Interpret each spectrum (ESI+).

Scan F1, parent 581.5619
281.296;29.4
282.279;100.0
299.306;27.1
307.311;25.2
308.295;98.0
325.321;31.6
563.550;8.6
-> C36H73N2O3+; most likely C36H72N2O3 as [M+H]+. No structure assigned. Retention 21.9 min.

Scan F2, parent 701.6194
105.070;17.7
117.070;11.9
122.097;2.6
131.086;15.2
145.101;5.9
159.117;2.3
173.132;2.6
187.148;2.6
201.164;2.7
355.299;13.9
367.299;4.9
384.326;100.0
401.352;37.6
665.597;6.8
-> Tentative composition C44H81N2O4+. Class: Fatty Acyls. (p = 0.67). Retention 21.9 min.
Possible structures for C44H80N2O4 [M+H]+ (probability): CCCCCCC(O)CCCCCCCCCCC(=O)NCc1cccc(CNC(=O)CCCCCCCCCCC(O)CCCCCC)c1, p=0.42; other, p=0.58
Annotated peaks: 145.101 C11H13+; 131.086 C10H11+; 117.070 C9H9+; 105.070 C8H9+

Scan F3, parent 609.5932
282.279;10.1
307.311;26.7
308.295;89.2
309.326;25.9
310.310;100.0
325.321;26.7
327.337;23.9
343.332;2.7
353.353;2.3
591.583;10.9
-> Composition C38H77N2O3+; not identified further. Retention 21.9 min.

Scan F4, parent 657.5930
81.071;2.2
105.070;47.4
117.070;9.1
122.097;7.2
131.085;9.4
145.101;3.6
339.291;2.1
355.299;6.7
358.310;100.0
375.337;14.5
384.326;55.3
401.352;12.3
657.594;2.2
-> Tentative composition C42H77N2O3+. Retention 21.9 min.

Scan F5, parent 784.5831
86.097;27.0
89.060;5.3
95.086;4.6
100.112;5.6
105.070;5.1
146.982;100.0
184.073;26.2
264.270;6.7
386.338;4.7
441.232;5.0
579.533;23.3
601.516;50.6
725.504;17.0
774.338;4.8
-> Tentative composition C42H84NNaO8P+. Class: Glycerophospholipids. (p = 0.63). Retention 21.9 min.
Annotated peaks: 579.533 C35H72NaO4+; 264.270 C18H34N+; 184.073 C9H12O4+•; 146.982 C2H5NaO4P+; 105.070 C8H9+; 100.112 C6H14N+; 95.086 C7H11+; 86.097 C5H12N+

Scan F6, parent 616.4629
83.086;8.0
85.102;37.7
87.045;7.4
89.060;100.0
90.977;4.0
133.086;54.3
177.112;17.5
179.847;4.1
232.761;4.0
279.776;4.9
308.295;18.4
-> Tentatively CCCCCCCCCCOCCOCCOCCOCCOCCOCCOCCOCCOCCOCCO or a related isomer (C30H62O11, [M+NH4]+). Class: Organooxygen compounds. (p = 0.52). Retention 21.9 min.
Possible structures for C30H62O11 [M+NH4]+ (probability): CCCCCCCCCCOCCOCCOCCOCCOCCOCCOCCOCCOCCOCCO, p=0.36; other, p=0.64
Annotated peaks: 308.295 C20H38NO+; 133.086 C6H13O3+; 89.060 C4H9O2+; 87.045 C4H7O2+; 85.102 C6H13+; 83.086 C6H11+

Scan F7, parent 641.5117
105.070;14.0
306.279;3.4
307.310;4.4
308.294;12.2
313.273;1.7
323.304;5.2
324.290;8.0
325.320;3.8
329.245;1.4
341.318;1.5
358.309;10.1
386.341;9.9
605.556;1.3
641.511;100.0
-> Composition C39H70NaO5+; not identified further. Another ion of the same compound would help confirm this. Retention 22.0 min.

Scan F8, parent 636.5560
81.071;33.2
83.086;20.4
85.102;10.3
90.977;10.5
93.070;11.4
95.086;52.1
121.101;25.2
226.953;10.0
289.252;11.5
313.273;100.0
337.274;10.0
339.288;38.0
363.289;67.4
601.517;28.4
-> Composition C39H74NO5+; not identified further. Retention 21.9 min.

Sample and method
Species: Homo sapiens
Instrument: Exactive (Thermo Scientific)
Run details: strain: HepG2; material: hepatoma cells; extract: chloroform/methanol; treatment: palmitate
Data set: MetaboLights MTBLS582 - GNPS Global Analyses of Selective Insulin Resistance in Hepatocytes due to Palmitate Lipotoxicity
